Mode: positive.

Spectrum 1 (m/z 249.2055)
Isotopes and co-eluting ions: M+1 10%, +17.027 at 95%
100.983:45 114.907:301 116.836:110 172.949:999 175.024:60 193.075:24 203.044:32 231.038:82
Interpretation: Ion formula C13H29O4+; adduct and structure open. This scan alone may not settle the call. Some main peaks are unassigned, so the spectrum may be mixed. Eluted at 333 s. CE 35.

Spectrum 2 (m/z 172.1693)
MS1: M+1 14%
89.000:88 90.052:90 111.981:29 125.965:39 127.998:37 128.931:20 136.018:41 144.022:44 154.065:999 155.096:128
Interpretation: Ion formula probably C10H22NO+. Some main peaks are unassigned, so the spectrum may be mixed. Eluted at 336 s. CE 35.

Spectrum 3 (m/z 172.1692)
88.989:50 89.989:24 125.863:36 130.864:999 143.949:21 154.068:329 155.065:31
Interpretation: Ion formula probably C10H22NO+. Some main peaks are unassigned, so the spectrum may be mixed. Eluted at 357 s. CE 35.

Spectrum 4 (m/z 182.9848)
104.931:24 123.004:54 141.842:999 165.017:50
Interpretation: Reads as inorganic or metal-containing ion. This scan alone may not settle the call. Confidence 0.78. The spectrum may be mixed. Eluted at 346 s. CE 35.

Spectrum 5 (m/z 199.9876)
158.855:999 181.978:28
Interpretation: Reads as inorganic or metal-containing ion. Confidence 0.65. Eluted at 311 s. CE 35.

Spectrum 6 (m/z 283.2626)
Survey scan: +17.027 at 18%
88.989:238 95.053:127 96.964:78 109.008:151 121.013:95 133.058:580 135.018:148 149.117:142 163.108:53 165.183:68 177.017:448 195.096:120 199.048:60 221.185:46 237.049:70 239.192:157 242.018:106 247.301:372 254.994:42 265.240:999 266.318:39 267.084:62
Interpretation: No formula scored well. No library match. Eluted at 324 s. CE 35.

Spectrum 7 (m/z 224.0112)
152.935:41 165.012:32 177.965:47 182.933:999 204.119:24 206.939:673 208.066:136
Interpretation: Reads as inorganic or metal-containing ion. Confidence 0.65. The spectrum may be mixed. Eluted at 327 s. CE 35.

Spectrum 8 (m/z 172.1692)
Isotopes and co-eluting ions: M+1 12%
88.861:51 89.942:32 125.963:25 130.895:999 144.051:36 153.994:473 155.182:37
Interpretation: Ion formula probably C10H22NO+. This scan alone may not settle the call. Some main peaks are unassigned, so the spectrum may be mixed. Eluted at 331 s. CE 35.

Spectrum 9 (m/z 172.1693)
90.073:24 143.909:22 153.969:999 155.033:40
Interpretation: Ion formula probably C10H22NO+. Some main peaks are unassigned, so the spectrum may be mixed. The spectrum may be mixed. Eluted at 310 s. CE 35.

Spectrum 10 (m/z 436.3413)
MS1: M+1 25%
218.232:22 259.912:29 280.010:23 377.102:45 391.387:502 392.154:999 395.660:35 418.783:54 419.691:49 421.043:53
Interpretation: Ion formula probably C26H46NO4+. This scan alone may not settle the call. Some main peaks are unassigned, so the spectrum may be mixed. Eluted at 341 s. CE 35.

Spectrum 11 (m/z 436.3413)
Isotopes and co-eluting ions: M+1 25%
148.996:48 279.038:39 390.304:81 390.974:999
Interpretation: Ion formula probably C26H46NO4+. This scan alone may not settle the call. Some main peaks are unassigned, so the spectrum may be mixed. Eluted at 340 s. CE 35.

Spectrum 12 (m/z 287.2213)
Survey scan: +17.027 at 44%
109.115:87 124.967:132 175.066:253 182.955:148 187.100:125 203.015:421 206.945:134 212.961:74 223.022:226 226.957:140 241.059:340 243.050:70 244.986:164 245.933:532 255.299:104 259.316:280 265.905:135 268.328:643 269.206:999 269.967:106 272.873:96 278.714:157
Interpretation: Ion formula probably C16H31O4+. Some main peaks are unassigned, so the spectrum may be mixed. Eluted at 309 s. CE 35.

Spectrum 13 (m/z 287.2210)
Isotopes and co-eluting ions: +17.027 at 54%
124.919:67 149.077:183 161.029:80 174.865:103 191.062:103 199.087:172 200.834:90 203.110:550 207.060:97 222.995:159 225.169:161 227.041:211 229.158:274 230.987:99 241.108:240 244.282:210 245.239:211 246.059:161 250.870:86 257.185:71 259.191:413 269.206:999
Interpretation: Ion formula probably C16H31O4+. Some main peaks are unassigned, so the spectrum may be mixed. Eluted at 313 s. CE 35.

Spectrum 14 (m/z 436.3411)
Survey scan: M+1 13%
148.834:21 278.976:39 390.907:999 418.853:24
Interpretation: Ion formula probably C26H46NO4+. This scan alone may not settle the call. Some main peaks are unassigned, so the spectrum may be mixed. Eluted at 338 s. CE 35.

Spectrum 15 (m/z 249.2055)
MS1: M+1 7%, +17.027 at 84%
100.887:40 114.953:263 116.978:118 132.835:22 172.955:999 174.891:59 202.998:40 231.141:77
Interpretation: Ion formula C13H29O4+; adduct and structure open. This scan alone may not settle the call. Some main peaks are unassigned, so the spectrum may be mixed. Eluted at 359 s. CE 35.

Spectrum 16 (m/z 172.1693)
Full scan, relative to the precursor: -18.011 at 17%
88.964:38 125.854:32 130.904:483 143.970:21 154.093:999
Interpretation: Ion formula probably C10H22NO+. Some main peaks are unassigned, so the spectrum may be mixed. Eluted at 308 s. CE 35.

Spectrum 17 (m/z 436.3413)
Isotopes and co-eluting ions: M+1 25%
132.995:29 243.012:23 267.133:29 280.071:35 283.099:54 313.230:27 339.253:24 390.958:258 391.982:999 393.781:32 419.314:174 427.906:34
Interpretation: Ion formula probably C26H46NO4+. This scan alone may not settle the call. Some main peaks are unassigned, so the spectrum may be mixed. Eluted at 325 s. CE 35.

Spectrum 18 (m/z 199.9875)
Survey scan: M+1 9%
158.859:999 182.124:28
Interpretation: Reads as inorganic or metal-containing ion. Confidence 0.65. Eluted at 332 s. CE 35.

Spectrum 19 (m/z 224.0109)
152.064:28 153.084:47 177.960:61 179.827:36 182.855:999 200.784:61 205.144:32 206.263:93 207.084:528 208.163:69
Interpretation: Reads as inorganic or metal-containing ion. This scan alone may not settle the call. Confidence 0.78. The spectrum may be mixed. Eluted at 325 s. CE 35.

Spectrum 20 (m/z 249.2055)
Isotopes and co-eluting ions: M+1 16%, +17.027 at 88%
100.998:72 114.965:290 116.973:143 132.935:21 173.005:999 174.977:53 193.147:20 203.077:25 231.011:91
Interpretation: Ion formula C13H29O4+; adduct and structure open. This scan alone may not settle the call. Some main peaks are unassigned, so the spectrum may be mixed. Eluted at 335 s. CE 35.

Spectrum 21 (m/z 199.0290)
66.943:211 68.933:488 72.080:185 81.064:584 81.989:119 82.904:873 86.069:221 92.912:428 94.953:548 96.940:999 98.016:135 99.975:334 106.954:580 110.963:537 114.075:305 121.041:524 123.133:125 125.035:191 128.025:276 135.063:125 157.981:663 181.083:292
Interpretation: No formula scored well. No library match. Eluted at 353 s. CE 35.

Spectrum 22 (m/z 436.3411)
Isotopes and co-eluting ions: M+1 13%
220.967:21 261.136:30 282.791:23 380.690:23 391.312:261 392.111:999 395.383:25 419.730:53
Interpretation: Ion formula probably C26H46NO4+. This scan alone may not settle the call. Some main peaks are unassigned, so the spectrum may be mixed. Eluted at 339 s. CE 35.

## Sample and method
Listed for the study as a whole: Petroselinum crispum, blank sample
Instrument: LTQ-FT (Thermo Fisher Scientific)
Run details: organism: Petroselinum crispum; cultivar: Paramount; tissue: shoot
Project: LC-MS analysis of parsley
Repository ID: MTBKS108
